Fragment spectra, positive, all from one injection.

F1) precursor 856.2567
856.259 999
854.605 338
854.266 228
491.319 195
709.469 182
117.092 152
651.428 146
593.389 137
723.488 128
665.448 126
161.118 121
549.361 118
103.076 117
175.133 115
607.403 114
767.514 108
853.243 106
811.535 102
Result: Fragments with one fitting formula: 161.118 C8H17O3+, 117.092 C6H13O2+, 103.076 C5H11O2+. RT = 682 s

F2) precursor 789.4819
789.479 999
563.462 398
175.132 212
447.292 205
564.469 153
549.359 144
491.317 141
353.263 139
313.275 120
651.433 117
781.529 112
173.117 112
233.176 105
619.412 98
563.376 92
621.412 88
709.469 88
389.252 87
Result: No annotation. RT = 689 s

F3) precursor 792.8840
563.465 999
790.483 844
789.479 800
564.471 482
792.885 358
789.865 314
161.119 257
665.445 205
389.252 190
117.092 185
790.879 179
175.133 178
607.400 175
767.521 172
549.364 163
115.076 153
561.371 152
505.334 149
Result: Fragments with one fitting formula: 117.092 C6H13O2+, 115.076 C6H11O2+. RT = 692 s

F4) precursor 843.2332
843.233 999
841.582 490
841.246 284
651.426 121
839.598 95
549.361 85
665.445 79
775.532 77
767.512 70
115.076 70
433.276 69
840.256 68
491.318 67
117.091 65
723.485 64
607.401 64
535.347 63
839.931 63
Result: Fragments with one fitting formula: 115.076 C6H11O2+. RT = 693 s

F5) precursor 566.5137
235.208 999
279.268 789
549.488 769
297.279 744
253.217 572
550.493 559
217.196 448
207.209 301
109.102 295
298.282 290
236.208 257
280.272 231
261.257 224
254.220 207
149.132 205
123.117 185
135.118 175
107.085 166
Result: C35H68NO4+; most likely C35H64O4 as [M+NH4]+. No structure assigned. (p = 0.88). RT = 695 s.
Fragment ions: 107.085 C8H11+ | 109.102 C8H13+ | 123.117 C9H15+ | 149.132 C11H17+ | 217.196 C16H25+ | 253.217 C16H29O2+ | 261.257 C19H33+ | 279.268 C19H35O+ | 297.279 C19H37O2+ | 549.488 C35H65O4+ loss of NH3

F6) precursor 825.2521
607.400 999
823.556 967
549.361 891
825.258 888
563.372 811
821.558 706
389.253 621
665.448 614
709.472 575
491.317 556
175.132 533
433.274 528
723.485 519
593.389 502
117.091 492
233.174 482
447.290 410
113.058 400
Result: Fragments with one fitting formula: 117.091 C6H13O2+. RT = 705 s

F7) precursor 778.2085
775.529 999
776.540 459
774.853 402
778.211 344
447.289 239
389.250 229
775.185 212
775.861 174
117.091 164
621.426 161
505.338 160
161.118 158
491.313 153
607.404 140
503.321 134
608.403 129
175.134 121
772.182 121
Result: Fragments with one fitting formula: 161.118 C8H17O3+. RT = 707 s

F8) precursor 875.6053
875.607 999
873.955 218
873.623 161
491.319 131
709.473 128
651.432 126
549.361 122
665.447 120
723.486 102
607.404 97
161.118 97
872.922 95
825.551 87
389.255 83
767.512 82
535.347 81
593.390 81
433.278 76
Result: Unknown. RT = 708 s

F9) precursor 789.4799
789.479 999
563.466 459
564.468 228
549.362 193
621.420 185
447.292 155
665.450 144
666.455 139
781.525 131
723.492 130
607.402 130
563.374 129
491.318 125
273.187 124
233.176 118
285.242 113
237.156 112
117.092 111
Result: Fragments with one fitting formula: 117.092 C6H13O2+. RT = 720 s

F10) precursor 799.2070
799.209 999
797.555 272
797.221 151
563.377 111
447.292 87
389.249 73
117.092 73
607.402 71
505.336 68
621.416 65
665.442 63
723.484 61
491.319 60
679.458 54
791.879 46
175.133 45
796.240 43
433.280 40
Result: Fragments with one fitting formula: 117.092 C6H13O2+. RT = 744 s

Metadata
Organism: Cyanobacteria
Mass spectrometer: maXis
Study design: A library of fractions from cyanobacterial collections was profiled by LC-MS/MS for natural product discovery on plates 32, 33 and 34. Runs are fractions of different collections plus solvent blanks; no experimental groups are compared.
Study: Cyanobacteria Plate 32 33 34
Accession: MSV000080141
